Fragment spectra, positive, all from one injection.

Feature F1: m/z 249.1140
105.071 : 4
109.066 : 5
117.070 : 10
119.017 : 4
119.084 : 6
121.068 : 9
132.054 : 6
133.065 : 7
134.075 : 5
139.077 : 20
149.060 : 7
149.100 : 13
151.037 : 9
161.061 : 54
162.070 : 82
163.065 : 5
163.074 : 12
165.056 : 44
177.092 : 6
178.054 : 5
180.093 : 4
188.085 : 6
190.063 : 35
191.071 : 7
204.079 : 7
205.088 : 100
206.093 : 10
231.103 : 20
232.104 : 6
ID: Likely calcium adduct ion: CaC9H20N3ONa+. Estimated probability 0.57. tR 5.0 min.

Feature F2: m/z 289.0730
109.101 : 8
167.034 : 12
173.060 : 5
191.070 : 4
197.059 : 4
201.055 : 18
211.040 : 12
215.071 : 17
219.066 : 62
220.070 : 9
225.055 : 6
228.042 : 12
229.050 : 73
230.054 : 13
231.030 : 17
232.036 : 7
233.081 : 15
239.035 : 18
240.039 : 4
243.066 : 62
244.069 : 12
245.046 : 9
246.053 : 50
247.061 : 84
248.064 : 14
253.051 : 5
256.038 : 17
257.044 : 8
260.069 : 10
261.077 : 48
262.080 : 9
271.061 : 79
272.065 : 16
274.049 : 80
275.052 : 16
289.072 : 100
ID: Assigned ions: 247.061 C13H11O5+, 229.050 C13H9O4+. C15H13O6+; most likely C15H12O6 as [M+H]+. No structure assigned. tR 5.1 min.

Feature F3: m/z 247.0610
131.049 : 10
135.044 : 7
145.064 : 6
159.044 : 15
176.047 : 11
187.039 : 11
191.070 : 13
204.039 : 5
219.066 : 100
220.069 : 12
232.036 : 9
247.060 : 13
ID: Precursor loses CO to 219.066. Main product ions: 219.066 C12H11O4+, 191.070 C11H11O3+, 187.039 C11H7O3+, 159.044 C10H7O2+. Best ion formula, uncertain: C13H11O5+. Estimated probability 0.81. tR 5.1 min.

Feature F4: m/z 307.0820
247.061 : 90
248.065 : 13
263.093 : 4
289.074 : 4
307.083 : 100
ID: Precursor loses C2H4O2 to 247.061. Best ion formula, uncertain: C15H15O7+. Another ion of the same compound would help confirm this. Estimated probability 0.62. tR 5.1 min.

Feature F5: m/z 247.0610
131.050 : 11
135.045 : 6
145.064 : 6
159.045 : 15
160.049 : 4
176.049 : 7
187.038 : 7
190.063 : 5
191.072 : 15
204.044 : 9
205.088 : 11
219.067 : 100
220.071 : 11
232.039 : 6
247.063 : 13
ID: Precursor loses CO to 219.067. Peaks explained: 187.038 C11H7O3+, 135.045 C8H7O2+, 131.050 C9H7O+. Best ion formula, uncertain: C13H11O5+. tR 5.1 min.

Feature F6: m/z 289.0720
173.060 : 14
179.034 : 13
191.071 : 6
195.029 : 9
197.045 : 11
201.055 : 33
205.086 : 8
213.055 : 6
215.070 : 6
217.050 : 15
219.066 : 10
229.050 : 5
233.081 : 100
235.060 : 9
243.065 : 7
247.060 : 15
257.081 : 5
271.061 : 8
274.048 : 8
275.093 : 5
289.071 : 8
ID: Fragments: 233.081 C13H13O4+, 217.050 C12H9O4+, 201.055 C12H9O3+. C15H13O6+; most likely C15H12O6 as [M+H]+. No structure assigned. Estimated probability 0.73. tR 5.1 min.

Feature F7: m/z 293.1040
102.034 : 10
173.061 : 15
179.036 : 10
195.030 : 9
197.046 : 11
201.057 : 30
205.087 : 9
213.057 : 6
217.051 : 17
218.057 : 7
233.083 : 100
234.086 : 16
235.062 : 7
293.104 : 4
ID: Precursor loses C2H4O2 to 233.083. Best ion formula, uncertain: C15H17O6+. This scan alone may not settle the call. tR 5.2 min.

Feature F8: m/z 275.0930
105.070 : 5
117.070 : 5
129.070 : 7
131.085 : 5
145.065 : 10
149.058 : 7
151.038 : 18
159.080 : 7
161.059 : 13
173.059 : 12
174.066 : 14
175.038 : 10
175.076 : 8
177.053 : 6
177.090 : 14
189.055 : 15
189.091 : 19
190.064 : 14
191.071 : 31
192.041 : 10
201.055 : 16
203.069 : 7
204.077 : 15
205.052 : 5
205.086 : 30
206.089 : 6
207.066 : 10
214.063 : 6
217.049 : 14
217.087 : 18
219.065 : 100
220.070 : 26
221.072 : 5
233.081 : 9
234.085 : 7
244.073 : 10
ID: Peaks explained: 219.065 C12H11O4+, 205.086 C12H13O3+, 191.071 C11H11O3+. Best ion formula, uncertain: C15H15O5+. Estimated probability 0.84. tR 5.2 min.

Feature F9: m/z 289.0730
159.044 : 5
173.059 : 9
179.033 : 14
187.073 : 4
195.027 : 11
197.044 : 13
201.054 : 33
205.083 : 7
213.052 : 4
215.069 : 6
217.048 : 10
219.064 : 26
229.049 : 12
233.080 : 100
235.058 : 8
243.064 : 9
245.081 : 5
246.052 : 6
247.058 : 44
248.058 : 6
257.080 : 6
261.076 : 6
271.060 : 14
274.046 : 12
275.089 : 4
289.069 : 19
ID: Fragment formulas: 271.060 C15H11O5+, 243.064 C14H11O4+, 229.049 C13H9O4+, 201.054 C12H9O3+, 197.044 C9H9O5+, 179.033 C9H7O4+. C15H13O6+; most likely C15H12O6 as [M+H]+. No structure assigned. tR 5.2 min.

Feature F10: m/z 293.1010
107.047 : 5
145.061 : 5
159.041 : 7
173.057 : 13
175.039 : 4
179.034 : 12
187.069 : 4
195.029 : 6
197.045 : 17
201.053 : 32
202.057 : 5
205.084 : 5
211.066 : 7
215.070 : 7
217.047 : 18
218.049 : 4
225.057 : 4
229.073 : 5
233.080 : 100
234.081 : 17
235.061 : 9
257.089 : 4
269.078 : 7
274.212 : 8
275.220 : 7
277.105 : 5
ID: Precursor loses C2H4O2 to 233.080. Main product ions: 235.061 C12H11O5+, 233.080 C13H13O4+, 197.045 C9H9O5+, 179.034 C9H7O4+. Best ion formula, uncertain: C15H17O6+. Estimated probability 0.76. tR 5.2 min.

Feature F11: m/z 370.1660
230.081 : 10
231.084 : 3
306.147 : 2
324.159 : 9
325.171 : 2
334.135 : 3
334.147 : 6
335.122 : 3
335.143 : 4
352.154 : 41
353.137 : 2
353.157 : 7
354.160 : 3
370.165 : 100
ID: Fragment formulas: 352.154 C21H22NO4+, 230.081 C13H12NO3+. Best ion formula, uncertain: C21H24NO5+. Estimated probability 0.88. tR 5.4 min.

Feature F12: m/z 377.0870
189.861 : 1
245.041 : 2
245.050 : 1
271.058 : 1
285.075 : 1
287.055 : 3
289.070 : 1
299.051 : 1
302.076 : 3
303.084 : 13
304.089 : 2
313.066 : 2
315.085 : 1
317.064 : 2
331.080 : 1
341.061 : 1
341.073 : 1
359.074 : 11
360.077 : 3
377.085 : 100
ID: The ion is C18H17O9+. This scan alone may not settle the call. tR 5.5 min.

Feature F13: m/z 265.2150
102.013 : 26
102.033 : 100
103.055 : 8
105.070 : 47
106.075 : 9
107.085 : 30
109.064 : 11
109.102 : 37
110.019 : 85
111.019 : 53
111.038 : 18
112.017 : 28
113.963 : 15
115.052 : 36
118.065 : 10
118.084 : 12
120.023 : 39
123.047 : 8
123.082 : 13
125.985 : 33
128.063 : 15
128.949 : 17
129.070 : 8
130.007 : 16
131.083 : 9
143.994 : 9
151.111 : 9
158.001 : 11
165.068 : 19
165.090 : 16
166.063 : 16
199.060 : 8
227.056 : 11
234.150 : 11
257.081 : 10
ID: The ion is C17H29O2+. This scan alone may not settle the call. Some main peaks are unassigned, so the spectrum may be mixed. tR 5.8 min.

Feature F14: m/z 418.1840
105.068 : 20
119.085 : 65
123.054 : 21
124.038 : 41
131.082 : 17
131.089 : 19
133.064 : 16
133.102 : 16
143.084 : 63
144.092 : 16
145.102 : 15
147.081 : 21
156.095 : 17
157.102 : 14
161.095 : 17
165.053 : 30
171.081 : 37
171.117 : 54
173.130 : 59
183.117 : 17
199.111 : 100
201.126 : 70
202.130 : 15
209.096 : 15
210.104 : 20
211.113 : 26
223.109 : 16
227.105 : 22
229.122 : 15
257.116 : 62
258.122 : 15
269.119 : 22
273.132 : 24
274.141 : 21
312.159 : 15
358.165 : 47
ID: Fragments: 257.116 C16H17O3+, 199.111 C14H15O+, 119.085 C9H11+. Best ion formula, uncertain: C22H28NO7+. Estimated probability 0.58. tR 5.8 min.

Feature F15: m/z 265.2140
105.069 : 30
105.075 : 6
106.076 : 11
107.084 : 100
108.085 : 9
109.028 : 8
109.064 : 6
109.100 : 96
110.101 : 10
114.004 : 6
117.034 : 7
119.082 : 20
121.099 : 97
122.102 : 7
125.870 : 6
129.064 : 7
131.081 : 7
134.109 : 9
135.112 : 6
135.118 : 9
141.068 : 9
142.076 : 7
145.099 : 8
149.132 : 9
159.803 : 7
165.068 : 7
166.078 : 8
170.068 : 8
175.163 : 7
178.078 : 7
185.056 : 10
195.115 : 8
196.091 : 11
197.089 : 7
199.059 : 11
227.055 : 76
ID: The ion is C17H29O2+. This scan alone may not settle the call. Some main peaks are unassigned, so the spectrum may be mixed. tR 5.8 min.

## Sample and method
Species named by the depositors: Fungus from Brazilian amazon
MS platform: Xevo G2-S QTof
Study design: Metabolomic profiling of fungal isolates from the Brazilian Amazon. Each run is a different isolate extract, with no designed comparison between conditions.
Run details: setting: Brazilian Amazon; method: Xevo G2-S QTof
Dataset: Metabolomic of Fungus from Brazilian amazon
